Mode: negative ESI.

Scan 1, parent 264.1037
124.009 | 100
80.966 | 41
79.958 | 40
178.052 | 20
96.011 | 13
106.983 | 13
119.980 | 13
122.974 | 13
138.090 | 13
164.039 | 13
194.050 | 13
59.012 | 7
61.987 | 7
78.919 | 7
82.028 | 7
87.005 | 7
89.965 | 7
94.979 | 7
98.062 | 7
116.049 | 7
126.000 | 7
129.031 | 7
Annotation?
Small ions: 96.011 C4H2NO2-. Retention 94 s.

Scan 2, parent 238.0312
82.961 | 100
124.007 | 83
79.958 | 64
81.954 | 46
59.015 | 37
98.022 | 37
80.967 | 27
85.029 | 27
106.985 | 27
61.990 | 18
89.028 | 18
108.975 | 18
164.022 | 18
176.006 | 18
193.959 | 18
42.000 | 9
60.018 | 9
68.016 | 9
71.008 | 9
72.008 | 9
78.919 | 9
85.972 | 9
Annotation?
Small ions: 68.016 C3H2NO-, 59.015 C2H3O2-. Retention 97 s.

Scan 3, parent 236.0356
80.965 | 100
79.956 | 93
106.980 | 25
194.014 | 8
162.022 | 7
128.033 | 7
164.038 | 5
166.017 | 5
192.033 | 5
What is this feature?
Likely inorganic or metal-containing ion. Estimated probability 0.80. Retention 96 s.

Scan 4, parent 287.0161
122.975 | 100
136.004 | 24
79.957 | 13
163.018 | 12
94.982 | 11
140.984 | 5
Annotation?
Formula candidates: C10H11N2O4S2- (93% of fragment height). Under C10H11N2O4S2-: peaks explained: 163.018 C4H7N2O3S-, 140.984 C6H5S2-, 122.975 C2H3O4S-, 94.982 CH3O3S-. Retention 92 s.

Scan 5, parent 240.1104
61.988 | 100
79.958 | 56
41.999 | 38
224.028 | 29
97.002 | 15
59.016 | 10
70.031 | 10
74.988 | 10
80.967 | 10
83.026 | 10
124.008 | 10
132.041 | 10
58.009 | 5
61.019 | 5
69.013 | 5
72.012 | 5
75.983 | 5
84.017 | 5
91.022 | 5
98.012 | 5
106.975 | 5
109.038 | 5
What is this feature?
Small ions: 83.026 C3H3N2O-. Retention 95 s.

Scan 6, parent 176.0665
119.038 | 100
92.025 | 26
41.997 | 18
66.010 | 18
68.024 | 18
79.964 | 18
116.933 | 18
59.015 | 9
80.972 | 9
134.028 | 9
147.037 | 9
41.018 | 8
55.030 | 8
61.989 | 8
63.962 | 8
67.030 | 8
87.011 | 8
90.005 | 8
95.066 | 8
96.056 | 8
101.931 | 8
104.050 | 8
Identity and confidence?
Small ions: 68.024 C2H2N3-, 67.030 C3H3N2-, 55.030 C2H3N2-. Retention 93 s.

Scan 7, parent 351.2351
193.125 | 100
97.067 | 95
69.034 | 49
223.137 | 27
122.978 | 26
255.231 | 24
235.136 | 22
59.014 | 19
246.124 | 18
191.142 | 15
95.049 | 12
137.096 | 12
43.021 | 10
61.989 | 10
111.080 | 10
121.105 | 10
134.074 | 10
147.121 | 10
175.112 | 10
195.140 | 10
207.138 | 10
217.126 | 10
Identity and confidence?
Small ions: 121.105 C9H13-, 59.014 C2H3O2-, 43.021 C2H3O-. Retention 95 s.

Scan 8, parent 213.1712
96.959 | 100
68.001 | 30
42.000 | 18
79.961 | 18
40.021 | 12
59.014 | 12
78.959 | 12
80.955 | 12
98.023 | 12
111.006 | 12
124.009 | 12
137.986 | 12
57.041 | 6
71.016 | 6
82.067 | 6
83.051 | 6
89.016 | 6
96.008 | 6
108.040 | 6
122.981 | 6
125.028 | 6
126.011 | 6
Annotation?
Small ions: 82.067 C5H8N-. Retention 94 s.

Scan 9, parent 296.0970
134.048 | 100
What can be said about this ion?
Losses from the precursor: C6H10O5 to 134.048. Formula candidates: C14H18NO4S- (73% of fragment height). Retention 97 s.

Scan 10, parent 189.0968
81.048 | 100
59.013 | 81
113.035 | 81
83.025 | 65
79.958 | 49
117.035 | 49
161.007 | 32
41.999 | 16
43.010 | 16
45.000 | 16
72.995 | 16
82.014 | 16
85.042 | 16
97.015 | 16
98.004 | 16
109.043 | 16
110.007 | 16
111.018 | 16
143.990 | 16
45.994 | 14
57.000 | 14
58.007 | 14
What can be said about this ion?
Small ions: 57.000 C2HO2-. Retention 94 s.

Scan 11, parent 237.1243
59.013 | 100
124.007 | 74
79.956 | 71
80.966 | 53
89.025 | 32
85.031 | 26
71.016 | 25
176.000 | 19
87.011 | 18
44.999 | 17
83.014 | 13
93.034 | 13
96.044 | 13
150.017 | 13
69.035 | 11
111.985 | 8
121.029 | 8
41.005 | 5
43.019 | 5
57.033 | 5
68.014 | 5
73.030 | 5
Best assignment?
Small ions: 89.025 C3H5O3-, 87.011 C3H3O3-, 85.031 C4H5O2-, 73.030 C3H5O2-, 71.016 C3H3O2-, 68.014 C3H2NO-, 59.013 C2H3O2-, 43.019 C2H3O-, 41.005 C2HO-. The spectrum may be mixed. Retention 97 s.

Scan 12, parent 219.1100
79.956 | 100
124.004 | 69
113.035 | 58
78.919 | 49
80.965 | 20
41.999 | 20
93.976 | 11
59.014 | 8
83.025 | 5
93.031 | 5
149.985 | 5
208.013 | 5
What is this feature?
Small ions: 83.025 C3H3N2O-, 59.014 C2H3O2-. Retention 95 s.

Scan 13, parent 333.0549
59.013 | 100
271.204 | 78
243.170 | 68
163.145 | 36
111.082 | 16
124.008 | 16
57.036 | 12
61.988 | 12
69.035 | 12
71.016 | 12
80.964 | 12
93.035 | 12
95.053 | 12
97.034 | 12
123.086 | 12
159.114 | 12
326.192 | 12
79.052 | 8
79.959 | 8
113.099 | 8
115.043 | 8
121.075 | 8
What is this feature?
Small ions: 71.016 C3H3O2-, 59.013 C2H3O2-, 57.036 C3H5O-. The spectrum may be mixed. Retention 95 s.

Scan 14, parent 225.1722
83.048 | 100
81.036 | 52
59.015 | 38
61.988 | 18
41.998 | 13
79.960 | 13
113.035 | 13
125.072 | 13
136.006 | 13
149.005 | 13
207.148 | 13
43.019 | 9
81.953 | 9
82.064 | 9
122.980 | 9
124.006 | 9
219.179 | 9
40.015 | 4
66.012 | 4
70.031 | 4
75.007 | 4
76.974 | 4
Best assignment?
No annotation. Retention 95 s.

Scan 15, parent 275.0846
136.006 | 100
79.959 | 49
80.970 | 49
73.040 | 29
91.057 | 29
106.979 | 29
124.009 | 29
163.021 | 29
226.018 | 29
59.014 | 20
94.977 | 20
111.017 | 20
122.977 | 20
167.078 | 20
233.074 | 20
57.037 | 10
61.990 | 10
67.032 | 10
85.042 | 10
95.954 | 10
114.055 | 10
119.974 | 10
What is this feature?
Small ions: 85.042 C3H5N2O-, 59.014 C2H3O2-. Retention 92 s.

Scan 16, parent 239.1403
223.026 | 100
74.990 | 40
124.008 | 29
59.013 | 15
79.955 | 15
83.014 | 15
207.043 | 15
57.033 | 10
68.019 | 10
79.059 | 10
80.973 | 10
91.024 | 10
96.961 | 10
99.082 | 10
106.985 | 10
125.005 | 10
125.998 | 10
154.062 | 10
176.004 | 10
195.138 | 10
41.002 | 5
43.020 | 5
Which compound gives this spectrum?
Small ions: 59.013 C2H3O2-, 43.020 C2H3O-, 41.002 C2HO-. Retention 94 s.

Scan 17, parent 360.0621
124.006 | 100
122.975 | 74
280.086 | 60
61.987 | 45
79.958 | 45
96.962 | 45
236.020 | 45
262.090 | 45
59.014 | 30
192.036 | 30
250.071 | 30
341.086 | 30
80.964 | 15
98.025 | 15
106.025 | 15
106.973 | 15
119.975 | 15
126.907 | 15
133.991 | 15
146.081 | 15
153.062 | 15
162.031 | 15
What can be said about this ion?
Losses from the precursor: H3PO4 to 262.090. Small ions: 59.014 C2H3O2-. Retention 96 s.

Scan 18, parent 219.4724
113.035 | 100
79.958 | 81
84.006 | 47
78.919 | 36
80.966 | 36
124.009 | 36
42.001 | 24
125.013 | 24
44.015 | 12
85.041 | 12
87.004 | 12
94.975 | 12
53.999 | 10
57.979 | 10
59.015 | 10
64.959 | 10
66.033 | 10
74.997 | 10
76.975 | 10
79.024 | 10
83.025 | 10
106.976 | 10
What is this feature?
Unknown. The spectrum may be mixed. Retention 96 s.

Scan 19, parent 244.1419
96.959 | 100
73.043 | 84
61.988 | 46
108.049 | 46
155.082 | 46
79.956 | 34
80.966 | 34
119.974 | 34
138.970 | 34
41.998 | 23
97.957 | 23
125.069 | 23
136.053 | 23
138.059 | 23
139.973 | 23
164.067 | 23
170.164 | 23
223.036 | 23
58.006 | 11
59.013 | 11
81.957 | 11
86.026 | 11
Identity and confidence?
Not annotated. Retention 94 s.

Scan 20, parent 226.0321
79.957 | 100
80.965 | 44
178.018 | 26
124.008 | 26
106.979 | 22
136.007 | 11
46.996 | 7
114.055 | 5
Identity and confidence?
Formula candidates: C5H12N3O3S2- (67% of fragment height). Retention 92 s.

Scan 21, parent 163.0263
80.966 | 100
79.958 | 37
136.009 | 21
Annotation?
Likely calcium adduct ion: CaC2H9N3O3-. Estimated probability 0.55. Retention 92 s.

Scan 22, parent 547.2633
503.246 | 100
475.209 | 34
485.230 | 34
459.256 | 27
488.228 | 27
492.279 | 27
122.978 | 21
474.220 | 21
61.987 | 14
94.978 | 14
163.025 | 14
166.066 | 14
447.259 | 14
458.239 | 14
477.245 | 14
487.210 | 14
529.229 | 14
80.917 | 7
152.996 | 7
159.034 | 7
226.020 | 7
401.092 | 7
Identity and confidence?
Formula candidates: C30H38F3N2O2S- (84% of fragment height). Retention 93 s.

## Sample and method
Sample origin: Haliotis discus hannai
Acquired on: ABI Sciex 5600 TripleTOF
Preparation in this study: Hepatopancreas of three pooled abalones ground in liquid nitrogen, extracted with methanol:acetonitrile:water 2:2:1, dried and reconstituted; HILIC UHPLC (BEH Amide) on TripleTOF 6600, positive and negative mode.
Treatment: 31 °C acute heat for 3 hours
Material: hepatopancreas
Acclimation: 30 °C for 62 days
Method: negative ion mode, HILIC
This injection: heat exposure: group H exposure to 31°C for 3hours
Dataset: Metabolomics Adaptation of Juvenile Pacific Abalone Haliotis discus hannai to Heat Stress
